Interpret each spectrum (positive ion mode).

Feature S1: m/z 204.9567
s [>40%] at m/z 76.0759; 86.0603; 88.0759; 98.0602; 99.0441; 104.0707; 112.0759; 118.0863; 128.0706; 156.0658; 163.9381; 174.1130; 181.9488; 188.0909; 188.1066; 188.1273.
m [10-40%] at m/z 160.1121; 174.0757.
Formula: undetermined. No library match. Observed at 0.6 min.

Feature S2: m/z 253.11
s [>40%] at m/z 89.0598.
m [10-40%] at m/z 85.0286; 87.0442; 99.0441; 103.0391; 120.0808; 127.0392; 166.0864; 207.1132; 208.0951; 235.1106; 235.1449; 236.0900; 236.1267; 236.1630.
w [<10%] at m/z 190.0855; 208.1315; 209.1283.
Small ions: 120.0808 C8H10N+, 103.0391 C4H7O3+, 89.0598 C4H9O2+, 87.0442 C4H7O2+. Possible markers: 120.0808 (phenylalanine immonium), 89.0598 (polyethylene glycol unit). Formula: undetermined. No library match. Observed at 0.7 min.

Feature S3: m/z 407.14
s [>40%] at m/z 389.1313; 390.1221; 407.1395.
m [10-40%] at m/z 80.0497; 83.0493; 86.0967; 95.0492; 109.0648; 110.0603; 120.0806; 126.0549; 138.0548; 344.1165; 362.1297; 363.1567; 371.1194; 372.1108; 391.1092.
Small ions: 86.0967 C5H12N+, 80.0497 C5H6N+. Possible markers: 86.0967 (leucine or isoleucine immonium). Formula: undetermined. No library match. Observed at 0.7 min.

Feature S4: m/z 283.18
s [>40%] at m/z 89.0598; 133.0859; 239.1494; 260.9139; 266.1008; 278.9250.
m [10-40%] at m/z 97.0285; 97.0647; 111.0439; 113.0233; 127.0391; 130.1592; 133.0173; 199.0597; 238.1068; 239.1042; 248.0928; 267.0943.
Small ions: 130.1592 C8H20N+, 89.0598 C4H9O2+. Possible markers: 89.0598 (polyethylene glycol unit). Formula: undetermined. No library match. Observed at 0.8 min.

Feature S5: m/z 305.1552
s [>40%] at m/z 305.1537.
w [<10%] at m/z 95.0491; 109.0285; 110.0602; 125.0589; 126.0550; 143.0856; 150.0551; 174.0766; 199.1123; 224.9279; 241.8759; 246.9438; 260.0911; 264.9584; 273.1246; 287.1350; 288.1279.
Small ions: 143.0856 C11H11+. Formula: undetermined. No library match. Observed at 0.8 min.

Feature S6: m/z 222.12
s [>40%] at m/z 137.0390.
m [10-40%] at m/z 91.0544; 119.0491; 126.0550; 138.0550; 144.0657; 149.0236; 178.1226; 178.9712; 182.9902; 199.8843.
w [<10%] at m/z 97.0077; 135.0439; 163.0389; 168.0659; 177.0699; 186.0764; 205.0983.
Formula: undetermined. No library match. Observed at 0.8 min.

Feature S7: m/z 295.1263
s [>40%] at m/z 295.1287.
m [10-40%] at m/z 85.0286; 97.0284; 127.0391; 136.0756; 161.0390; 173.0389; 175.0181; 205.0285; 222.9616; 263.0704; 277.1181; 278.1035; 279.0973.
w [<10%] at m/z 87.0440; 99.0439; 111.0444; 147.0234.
Small ions: 87.0440 C4H7O2+, 85.0286 C4H5O2+. Formula: undetermined. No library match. Observed at 0.8 min.

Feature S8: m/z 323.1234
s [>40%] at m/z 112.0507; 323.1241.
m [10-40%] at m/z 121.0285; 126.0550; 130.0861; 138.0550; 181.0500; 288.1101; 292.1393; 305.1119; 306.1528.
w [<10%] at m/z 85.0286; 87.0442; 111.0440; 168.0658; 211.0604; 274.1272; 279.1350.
Small ions: 87.0442 C4H7O2+, 85.0286 C4H5O2+. Formula: undetermined. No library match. Observed at 0.9 min.

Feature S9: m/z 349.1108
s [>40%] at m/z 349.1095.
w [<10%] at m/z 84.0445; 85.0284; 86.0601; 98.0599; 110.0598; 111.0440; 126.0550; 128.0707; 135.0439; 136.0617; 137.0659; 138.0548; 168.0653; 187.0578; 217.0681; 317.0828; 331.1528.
Small ions: 86.0601 C4H8NO+, 85.0284 C4H5O2+, 84.0445 C4H6NO+. Possible markers: 84.0445 (glutamate or glutamine fragment). Formula: undetermined. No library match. Observed at 0.9 min.

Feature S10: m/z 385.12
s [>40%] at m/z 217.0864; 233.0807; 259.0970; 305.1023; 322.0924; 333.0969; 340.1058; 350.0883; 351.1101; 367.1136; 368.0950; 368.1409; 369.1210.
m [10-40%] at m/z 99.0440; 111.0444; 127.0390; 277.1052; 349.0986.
Formula: undetermined. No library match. Observed at 1.1 min.

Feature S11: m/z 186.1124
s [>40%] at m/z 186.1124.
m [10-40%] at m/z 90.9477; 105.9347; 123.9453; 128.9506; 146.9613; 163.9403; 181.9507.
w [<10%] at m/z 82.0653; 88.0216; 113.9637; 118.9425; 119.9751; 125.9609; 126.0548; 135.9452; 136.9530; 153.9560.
Small ions: 82.0653 C5H8N+. Formula: undetermined. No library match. Observed at 1.4 min.

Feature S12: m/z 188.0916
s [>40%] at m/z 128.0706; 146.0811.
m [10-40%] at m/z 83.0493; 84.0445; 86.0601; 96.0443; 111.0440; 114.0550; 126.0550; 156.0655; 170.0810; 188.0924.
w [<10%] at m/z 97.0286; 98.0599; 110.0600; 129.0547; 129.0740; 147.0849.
Small ions: 146.0811 C6H12NO3+, 114.0550 C5H8NO2+, 86.0601 C4H8NO+, 84.0445 C4H6NO+. Possible markers: 84.0445 (glutamate or glutamine fragment). Formula: undetermined. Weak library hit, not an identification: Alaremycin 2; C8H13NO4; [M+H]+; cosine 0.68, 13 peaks. Observed at 1.6 min.

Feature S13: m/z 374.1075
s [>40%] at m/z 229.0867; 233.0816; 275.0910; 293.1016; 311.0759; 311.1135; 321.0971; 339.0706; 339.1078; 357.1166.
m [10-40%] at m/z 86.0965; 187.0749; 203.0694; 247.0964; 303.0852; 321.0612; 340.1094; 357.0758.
Small ions: 86.0965 C5H12N+. Possible markers: 86.0965 (leucine or isoleucine immonium). Formula: undetermined. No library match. Observed at 1.8 min.

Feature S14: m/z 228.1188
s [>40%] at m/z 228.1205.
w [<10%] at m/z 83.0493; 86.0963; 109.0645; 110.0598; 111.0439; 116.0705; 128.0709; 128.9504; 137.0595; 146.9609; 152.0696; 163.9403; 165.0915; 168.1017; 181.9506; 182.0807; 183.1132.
Reads as inorganic or metal-containing ion. A better scan would help confirm this. (p = 0.78). Observed at 1.9 min.

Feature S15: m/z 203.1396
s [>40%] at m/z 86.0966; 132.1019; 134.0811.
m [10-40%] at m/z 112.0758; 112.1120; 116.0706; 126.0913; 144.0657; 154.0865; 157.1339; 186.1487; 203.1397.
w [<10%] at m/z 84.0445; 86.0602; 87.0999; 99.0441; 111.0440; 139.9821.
Small ions: 144.0657 C6H10NO3+, 134.0811 C5H12NO3+, 116.0706 C5H10NO2+, 112.1120 C7H14N+, 86.0966 C5H12N+, 86.0602 C4H8NO+, 84.0445 C4H6NO+. Possible markers: 86.0966 (leucine or isoleucine immonium). Formula: undetermined. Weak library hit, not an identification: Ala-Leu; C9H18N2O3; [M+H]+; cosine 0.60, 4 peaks. Observed at 2.0 min.

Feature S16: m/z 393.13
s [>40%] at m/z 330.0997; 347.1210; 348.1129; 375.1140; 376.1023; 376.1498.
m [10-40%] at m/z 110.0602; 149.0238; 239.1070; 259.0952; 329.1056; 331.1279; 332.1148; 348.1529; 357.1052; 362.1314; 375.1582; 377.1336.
Formula: undetermined. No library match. Observed at 2.0 min.

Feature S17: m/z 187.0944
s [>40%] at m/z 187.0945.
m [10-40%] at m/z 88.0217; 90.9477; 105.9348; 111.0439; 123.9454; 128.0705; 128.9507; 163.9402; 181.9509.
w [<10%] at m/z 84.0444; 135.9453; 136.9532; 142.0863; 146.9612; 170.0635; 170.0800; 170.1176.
Formula: undetermined. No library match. Observed at 2.0 min.

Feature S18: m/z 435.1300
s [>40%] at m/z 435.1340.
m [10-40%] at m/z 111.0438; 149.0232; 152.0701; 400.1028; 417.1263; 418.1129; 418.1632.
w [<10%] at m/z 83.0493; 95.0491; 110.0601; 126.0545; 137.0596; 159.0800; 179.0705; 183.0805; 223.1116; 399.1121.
Formula: undetermined. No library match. Observed at 2.1 min.

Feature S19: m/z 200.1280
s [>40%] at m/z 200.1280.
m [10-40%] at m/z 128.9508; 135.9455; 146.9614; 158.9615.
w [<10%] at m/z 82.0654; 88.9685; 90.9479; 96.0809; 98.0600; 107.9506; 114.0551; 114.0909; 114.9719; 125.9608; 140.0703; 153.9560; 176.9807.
Reads as inorganic or metal-containing ion. (p = 0.80). Observed at 2.4 min.

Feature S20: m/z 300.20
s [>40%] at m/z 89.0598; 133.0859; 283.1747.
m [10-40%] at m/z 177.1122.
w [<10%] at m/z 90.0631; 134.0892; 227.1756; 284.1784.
Small ions: 89.0598 C4H9O2+. Possible markers: 89.0598 (polyethylene glycol unit). Formula: undetermined. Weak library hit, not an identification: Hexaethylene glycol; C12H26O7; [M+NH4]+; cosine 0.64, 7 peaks. Observed at 2.9 min.

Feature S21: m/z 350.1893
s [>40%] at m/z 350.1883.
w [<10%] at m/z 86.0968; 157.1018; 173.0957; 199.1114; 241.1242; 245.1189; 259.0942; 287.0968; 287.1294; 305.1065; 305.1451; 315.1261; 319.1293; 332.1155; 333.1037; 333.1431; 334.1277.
Small ions: 157.1018 C12H13+, 86.0968 C5H12N+. Possible markers: 86.0968 (leucine or isoleucine immonium). Formula: undetermined. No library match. Observed at 3.3 min.

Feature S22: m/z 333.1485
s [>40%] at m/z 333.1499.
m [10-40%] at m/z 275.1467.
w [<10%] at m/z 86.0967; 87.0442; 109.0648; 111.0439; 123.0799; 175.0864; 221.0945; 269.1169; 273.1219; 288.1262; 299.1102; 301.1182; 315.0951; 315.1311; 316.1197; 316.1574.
Small ions: 87.0442 C4H7O2+, 86.0967 C5H12N+. Possible markers: 86.0967 (leucine or isoleucine immonium). Formula: undetermined. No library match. Observed at 3.5 min.

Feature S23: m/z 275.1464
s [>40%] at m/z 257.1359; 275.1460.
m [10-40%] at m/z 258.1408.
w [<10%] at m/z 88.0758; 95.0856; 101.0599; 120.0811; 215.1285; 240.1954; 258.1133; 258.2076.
Small ions: 88.0758 C4H10NO+. Formula: undetermined. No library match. Observed at 3.5 min.

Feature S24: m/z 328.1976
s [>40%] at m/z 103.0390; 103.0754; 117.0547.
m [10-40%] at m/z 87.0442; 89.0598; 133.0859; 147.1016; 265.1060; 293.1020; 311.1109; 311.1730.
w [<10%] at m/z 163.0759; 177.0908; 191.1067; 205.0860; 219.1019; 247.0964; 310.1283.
Small ions: 117.0547 C5H9O3+, 103.0390 C4H7O3+, 89.0598 C4H9O2+, 87.0442 C4H7O2+. Possible markers: 89.0598 (polyethylene glycol unit). Formula: undetermined. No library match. Observed at 3.6 min.

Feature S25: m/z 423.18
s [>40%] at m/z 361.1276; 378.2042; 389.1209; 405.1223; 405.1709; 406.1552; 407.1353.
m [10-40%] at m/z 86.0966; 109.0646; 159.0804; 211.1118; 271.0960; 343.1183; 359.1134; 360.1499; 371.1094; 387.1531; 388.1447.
Small ions: 86.0966 C5H12N+. Possible markers: 86.0966 (leucine or isoleucine immonium). Formula: undetermined. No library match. Observed at 3.6 min.

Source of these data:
Source given for the study: environmental samples
Instrument: Q Exactive
Preparation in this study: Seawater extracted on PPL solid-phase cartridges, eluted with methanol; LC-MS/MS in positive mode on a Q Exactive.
Method: positive mode
Extract: PPL solid-phase extraction
Material: seawater dissolved organic matter
Project: Marine DOM Hawaii K-Bay Survey
Accession: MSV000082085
